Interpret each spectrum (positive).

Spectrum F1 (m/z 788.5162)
strong (>30%): 184.0722
medium (5-30%): 786.5974 788.5128 [C43H76NNaO8P+ (precursor)] 86.0962 [C5H12N+]
Annotation: Best ion formula, uncertain: C43H76NNaO8P+. Confidence 0.53. Observed at 1310 s.

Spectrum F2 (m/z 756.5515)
strong (>30%): 184.0719
medium (5-30%): 756.5461 [C42H79NO8P+ (precursor)] 86.0956 [C5H12N+]
weak (<5%): 725.5497
Annotation: Best ion formula, uncertain: C42H79NO8P+. Confidence 0.53. Observed at 1184 s.

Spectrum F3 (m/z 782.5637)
strong (>30%): 146.9807 [C2H5NaO4P+] 184.0727 782.5637 [C42H82NNaO8P+ (precursor)]
medium (5-30%): 86.0957 [C5H12N+] 577.5163 [C37H69O4+] 599.4985 [C37H68NaO4+]
weak (<5%): 81.0697
Annotation: Likely formula C42H82NO8P ([M+Na]+, ion C42H82NNaO8P+). Class: Glycerophospholipids. Confidence 0.73. Observed at 1300 s.

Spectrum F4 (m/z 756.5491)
strong (>30%): 184.0720
medium (5-30%): 756.5463 [C42H79NO8P+ (precursor)] 86.0953 [C5H12N+]
Annotation: Likely formula C42H78NO8P ([M+H]+, ion C42H79NO8P+). Confidence 0.89. Observed at 1274 s.

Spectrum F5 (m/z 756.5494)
strong (>30%): 184.0726
medium (5-30%): 756.5497 [C42H79NO8P+ (precursor)] 86.0955 [C5H12N+]
Annotation: Likely formula C42H78NO8P ([M+H]+, ion C42H79NO8P+). Class: Glycerophospholipids. Confidence 0.89. Observed at 1330 s.

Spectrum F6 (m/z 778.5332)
strong (>30%): 146.9810 [C2H5NaO4P+] 778.5320 [C42H78NNaO8P+ (precursor)]
medium (5-30%): 86.0955 [C5H12N+] 776.5557 81.0693 [C6H9+]
Annotation: Likely the lipid PC 34:3 (C42H78NO8P, [M+Na]+). This ion alone may not settle the call. Confidence 0.76. Observed at 1359 s.

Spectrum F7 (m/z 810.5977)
strong (>30%): 184.0720
medium (5-30%): 810.5936 [C46H85NO8P+ (precursor)] 808.5764 86.0952 [C5H12N+]
Annotation: Likely formula C46H84NO8P ([M+H]+, ion C46H85NO8P+). Class: Glycerophospholipids. Confidence 0.82. Observed at 1184 s.

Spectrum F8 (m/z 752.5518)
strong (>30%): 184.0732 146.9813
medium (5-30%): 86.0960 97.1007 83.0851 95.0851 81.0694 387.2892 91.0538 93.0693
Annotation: Fragments with one fitting formula: 97.1007 C7H13+, 95.0851 C7H11+, 93.0693 C7H9+, 91.0538 C7H7+, 86.0960 C5H12N+, 83.0851 C6H11+, 81.0694 C6H9+. Formula: undetermined. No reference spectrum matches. Observed at 1364 s.

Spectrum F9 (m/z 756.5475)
strong (>30%): 184.0721
medium (5-30%): 146.9809 756.5475 [C42H79NO8P+ (precursor)] 86.0958 [C5H12N+]
Annotation: Likely formula C42H78NO8P ([M+H]+, ion C42H79NO8P+). Confidence 0.89. Observed at 1125 s.

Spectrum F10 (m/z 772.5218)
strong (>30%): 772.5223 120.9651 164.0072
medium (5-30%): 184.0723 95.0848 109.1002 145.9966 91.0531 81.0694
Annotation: Fragments with one fitting formula: 95.0848 C7H11+, 81.0694 C6H9+. Formula: undetermined. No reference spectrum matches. Observed at 1323 s.

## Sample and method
Organism or sample type: Mus musculus
Acquired on: impact II
Study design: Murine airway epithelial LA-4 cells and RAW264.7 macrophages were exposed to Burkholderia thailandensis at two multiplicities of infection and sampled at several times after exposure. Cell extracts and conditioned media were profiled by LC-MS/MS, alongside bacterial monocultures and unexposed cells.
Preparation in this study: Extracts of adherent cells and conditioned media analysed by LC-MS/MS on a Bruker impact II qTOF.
Strain: LA-4
Treatment: unexposed control
Time: 24 h post exposure
Material: cells
Data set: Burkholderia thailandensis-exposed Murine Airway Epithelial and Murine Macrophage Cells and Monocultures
